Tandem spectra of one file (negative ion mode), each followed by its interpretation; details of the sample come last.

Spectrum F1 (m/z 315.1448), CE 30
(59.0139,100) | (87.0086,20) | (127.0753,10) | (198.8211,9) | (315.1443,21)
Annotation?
Ion formula C15H23O7-; adduct and structure open. A better scan would help confirm this. The spectrum may be mixed. Observed at 10.9 min.
Peak assignments: 59.0139 C2H3O2- | 87.0086 C3H3O3- | 315.1443 precursor

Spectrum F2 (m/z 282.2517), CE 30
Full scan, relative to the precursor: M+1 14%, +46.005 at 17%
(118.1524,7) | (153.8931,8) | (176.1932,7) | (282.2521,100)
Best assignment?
Tentative composition C18H33O2-. The selected precursor is its M+1 isotope peak. Observed at 10.9 min.

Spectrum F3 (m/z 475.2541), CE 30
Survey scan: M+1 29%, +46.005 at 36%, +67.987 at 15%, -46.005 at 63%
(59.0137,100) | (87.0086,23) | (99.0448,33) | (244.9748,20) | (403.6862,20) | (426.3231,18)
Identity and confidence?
Tentative composition C23H39O10-. A better scan would help confirm this. Observed at 10.9 min.
Peak assignments: 59.0137 C2H3O2- | 87.0086 C3H3O3- | 99.0448 C5H7O2-

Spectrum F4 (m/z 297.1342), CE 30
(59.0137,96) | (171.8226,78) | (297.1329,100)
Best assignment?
Tentative composition C15H21O6-. A better scan would help confirm this. The spectrum may be mixed. Observed at 10.9 min.
Peak assignments: 59.0137 C2H3O2- | 297.1329 precursor

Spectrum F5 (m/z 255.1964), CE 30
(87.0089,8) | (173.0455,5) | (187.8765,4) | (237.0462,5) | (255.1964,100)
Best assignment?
Tentative composition C15H27O3-. The spectrum may be mixed. Observed at 10.9 min.

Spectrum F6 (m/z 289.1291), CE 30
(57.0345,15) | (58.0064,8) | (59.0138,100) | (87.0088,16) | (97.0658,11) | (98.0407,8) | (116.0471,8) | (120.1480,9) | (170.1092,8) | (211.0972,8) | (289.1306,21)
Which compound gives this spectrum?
Tentative composition C13H21O7-. The spectrum may be mixed. Observed at 10.9 min.
Peak assignments: 57.0345 C3H5O- | 59.0138 C2H3O2- | 87.0088 C3H3O3- | 97.0658 C6H9O- | 211.0972 C11H15O4- loss of C2H6O3 | 289.1306 precursor

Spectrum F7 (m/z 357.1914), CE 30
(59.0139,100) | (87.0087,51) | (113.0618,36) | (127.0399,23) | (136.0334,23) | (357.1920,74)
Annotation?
Tentative composition C18H29O7-. The spectrum may be mixed. Observed at 10.9 min.
Peak assignments: 59.0139 C2H3O2- | 87.0087 C3H3O3- | 113.0618 C6H9O2- | 127.0399 C6H7O3- | 357.1920 precursor

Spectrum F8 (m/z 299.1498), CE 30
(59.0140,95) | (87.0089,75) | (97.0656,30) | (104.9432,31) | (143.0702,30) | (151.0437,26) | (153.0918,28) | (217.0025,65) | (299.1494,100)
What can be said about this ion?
Tentative composition C15H23O6-. A better scan would help confirm this. The spectrum may be mixed. Observed at 10.9 min.
Peak assignments: 59.0140 C2H3O2- | 87.0089 C3H3O3- | 97.0656 C6H9O- | 153.0918 C9H13O2- | 299.1494 precursor

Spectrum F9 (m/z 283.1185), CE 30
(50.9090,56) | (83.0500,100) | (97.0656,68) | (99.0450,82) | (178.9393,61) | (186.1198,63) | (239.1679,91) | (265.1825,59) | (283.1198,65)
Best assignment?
Ion formula C14H19O6-; adduct and structure open. A better scan would help confirm this. The spectrum may be mixed. Observed at 10.9 min.

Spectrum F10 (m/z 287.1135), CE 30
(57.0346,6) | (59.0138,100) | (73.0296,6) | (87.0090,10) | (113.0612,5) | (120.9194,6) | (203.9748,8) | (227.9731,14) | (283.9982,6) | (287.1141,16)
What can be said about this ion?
Tentative composition C13H19O7-. The spectrum may be mixed. Observed at 10.9 min.
Peak assignments: 57.0346 C3H5O- | 59.0138 C2H3O2- | 73.0296 C3H5O2- | 87.0090 C3H3O3- | 113.0612 C6H9O2- | 287.1141 precursor

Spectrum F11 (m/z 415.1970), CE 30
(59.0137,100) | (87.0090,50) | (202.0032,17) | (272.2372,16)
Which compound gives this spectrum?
Tentative composition C20H31O9-. The spectrum may be mixed. Observed at 11.0 min.
Peak assignments: 59.0137 C2H3O2- | 87.0090 C3H3O3-

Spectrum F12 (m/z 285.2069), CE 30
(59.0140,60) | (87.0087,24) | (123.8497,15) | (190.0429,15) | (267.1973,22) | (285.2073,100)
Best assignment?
Likely formula C16H30O4 ([M-H]-, ion C16H29O4-). The spectrum may be mixed. Observed at 11.0 min.
Peak assignments: 59.0140 C2H3O2- | 87.0087 C3H3O3- | 267.1973 C16H27O3- loss of H2O | 285.2073 precursor

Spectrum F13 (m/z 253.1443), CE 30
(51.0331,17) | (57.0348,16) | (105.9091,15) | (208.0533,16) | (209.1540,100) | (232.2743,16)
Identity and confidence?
[M-H]- of C14H22O4; best candidate, uncertain: C=C1C(=O)OC(CCCCCCCC)C1C(=O)O. The spectrum may be mixed. Observed at 11.0 min.
Chance of each structure for C14H22O4 [M-H]-: 0.56 C=C1C(=O)OC(CCCCCCCC)C1C(=O)O | 0.08 4-methyl-2-octyl-5-oxo-2H-furan-3-carboxylic acid, CCCCCCCCC1OC(=O)C(C)=C1C(=O)O | 0.36 something else
Peak assignments: 57.0348 C3H5O- | 209.1540 C13H21O2- loss of CO2

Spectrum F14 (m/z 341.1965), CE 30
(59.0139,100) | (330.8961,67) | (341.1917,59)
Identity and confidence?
Ion formula C18H29O6-; adduct and structure open. A better scan would help confirm this. The spectrum may be mixed. Observed at 11.0 min.
Peak assignments: 59.0139 C2H3O2-

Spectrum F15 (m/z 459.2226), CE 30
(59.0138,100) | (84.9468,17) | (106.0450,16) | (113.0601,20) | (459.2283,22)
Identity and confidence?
Tentative composition C22H35O10-. A better scan would help confirm this. The spectrum may be mixed. Observed at 11.0 min.
Peak assignments: 59.0138 C2H3O2- | 113.0601 C6H9O2- | 459.2283 precursor

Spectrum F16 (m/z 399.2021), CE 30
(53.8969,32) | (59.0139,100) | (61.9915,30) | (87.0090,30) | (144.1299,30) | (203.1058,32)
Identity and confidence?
Ion formula C20H31O8-; adduct and structure open. A better scan would help confirm this. The spectrum may be mixed. Observed at 11.0 min.
Peak assignments: 59.0139 C2H3O2- | 87.0090 C3H3O3-

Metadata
Sample origin: Caenorhabditis elegans
MS platform: Thermo Orbitrap ID-X Tribrid
Material: whole worms (day 1 adults)
Genotype: osm-8(dr170) mutant
Method: negative mode lipidomics, C18
Medium: NGM plates with OP50, 51 mM NaCl
Time: day 1 adult
Run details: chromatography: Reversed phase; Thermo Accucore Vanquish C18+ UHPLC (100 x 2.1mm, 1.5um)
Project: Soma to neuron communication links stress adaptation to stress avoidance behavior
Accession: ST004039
